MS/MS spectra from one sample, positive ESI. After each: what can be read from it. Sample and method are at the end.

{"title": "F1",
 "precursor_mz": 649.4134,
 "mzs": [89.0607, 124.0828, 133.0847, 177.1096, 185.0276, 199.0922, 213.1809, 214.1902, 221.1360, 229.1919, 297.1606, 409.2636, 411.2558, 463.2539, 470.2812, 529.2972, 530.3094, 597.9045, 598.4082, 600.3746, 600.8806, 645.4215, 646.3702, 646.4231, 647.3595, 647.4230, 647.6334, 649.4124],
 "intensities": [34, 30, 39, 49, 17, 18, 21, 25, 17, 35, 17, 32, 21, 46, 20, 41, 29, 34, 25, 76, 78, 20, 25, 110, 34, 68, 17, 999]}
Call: Ion formula C31H62NaO12+; adduct and structure open. Another ion of the same compound would help confirm this. Observed at 5.9 min.

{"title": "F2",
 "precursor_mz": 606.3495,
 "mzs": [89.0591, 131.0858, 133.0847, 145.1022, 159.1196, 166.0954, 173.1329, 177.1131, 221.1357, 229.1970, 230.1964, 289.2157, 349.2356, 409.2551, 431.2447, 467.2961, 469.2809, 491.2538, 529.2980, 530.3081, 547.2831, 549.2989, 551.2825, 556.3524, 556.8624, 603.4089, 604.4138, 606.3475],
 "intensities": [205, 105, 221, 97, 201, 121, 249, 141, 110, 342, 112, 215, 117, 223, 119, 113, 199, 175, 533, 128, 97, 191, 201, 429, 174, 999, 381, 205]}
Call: Tentative composition C29H52NO12+. A better scan would help confirm this. Observed at 5.9 min.

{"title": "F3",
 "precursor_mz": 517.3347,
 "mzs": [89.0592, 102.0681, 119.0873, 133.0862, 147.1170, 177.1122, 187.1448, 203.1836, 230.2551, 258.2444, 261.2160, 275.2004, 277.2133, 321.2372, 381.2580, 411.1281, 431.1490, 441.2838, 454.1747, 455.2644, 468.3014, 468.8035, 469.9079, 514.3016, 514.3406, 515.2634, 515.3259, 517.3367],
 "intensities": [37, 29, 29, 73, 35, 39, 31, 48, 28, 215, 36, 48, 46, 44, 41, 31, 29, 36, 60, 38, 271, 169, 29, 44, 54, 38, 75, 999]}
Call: Small ions: 147.1170 C11H15+, 89.0592 C4H9O2+. Observed at 6.0 min.

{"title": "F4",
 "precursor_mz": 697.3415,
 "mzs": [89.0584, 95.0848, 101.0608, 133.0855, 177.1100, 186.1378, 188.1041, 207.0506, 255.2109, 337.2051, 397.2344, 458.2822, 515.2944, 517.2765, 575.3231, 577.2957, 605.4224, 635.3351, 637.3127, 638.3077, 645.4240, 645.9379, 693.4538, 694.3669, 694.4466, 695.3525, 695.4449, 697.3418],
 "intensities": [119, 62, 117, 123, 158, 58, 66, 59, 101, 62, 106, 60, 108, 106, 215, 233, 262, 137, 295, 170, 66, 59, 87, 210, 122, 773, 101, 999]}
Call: Tentative composition C33H54NaO14+. A better scan would help confirm this. Observed at 6.0 min.

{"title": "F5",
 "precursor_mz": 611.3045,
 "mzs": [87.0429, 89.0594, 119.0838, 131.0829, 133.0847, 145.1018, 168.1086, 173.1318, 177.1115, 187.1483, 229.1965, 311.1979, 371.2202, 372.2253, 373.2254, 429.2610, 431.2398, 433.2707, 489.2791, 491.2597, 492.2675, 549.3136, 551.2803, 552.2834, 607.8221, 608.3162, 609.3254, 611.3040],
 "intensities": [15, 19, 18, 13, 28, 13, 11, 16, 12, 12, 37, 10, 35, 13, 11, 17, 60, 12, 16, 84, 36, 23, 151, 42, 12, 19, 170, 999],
 "annotation": ["C4H7O2+", "C4H9O2+", "", "", "", "C11H13+", "", "C13H17+", "", "C14H19+", "", "", "C21H32NaO4+", "", "", "", "C23H36NaO6+", "", "C26H42NaO7+", "", "", "", "C27H44NaO10+", "", "", "", "", "C29H48NaO12+ (precursor)"]}
Call: Tentative composition C29H48NaO12+. A better scan would help confirm this. Estimated probability 0.88. Observed at 6.0 min.

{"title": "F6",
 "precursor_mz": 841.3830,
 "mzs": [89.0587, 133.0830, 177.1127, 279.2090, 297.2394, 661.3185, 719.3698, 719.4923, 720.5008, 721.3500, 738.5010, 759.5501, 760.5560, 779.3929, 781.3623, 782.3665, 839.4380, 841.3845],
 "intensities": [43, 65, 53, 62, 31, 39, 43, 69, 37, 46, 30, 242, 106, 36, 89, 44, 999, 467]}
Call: Tentative composition C41H54N8NaO10+. A better scan would help confirm this. Much of the strong signal is not assigned to this ion. Observed at 6.0 min.

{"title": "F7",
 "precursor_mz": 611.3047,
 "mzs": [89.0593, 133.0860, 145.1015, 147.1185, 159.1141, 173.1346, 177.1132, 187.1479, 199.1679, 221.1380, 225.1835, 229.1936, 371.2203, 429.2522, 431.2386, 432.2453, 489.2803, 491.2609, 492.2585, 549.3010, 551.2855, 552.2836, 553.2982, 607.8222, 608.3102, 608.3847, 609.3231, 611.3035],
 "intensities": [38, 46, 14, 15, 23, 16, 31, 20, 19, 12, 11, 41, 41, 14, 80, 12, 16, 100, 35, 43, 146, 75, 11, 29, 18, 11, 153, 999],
 "annotation": ["C4H9O2+", "", "C11H13+", "", "", "", "", "C14H19+", "C12H23O2+", "C10H21O5+", "", "", "C21H32NaO4+", "", "C23H36NaO6+", "", "C26H42NaO7+", "", "C23H40O11+•", "C28H46NaO9+", "C29H43O10+", "", "", "", "", "", "", "C29H48NaO12+ (precursor)"]}
Call: Tentative composition C29H48NaO12+. A better scan would help confirm this. Estimated probability 0.83. Observed at 6.0 min.

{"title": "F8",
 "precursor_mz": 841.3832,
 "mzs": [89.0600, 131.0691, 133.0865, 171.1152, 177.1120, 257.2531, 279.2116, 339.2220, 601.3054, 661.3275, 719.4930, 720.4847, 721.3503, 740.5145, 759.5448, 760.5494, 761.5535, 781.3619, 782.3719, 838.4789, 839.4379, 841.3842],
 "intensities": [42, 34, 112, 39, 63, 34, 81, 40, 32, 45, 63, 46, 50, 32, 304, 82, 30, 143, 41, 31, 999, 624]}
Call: Tentative composition C41H54N8NaO10+. A better scan would help confirm this. Observed at 6.0 min.

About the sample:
Organism: Homo sapiens
Acquired on: maXis
Study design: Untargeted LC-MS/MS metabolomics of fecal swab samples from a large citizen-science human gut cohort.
Material: feces
Extract: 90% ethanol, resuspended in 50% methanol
Data set: AmericanGut3K dataset
Accession: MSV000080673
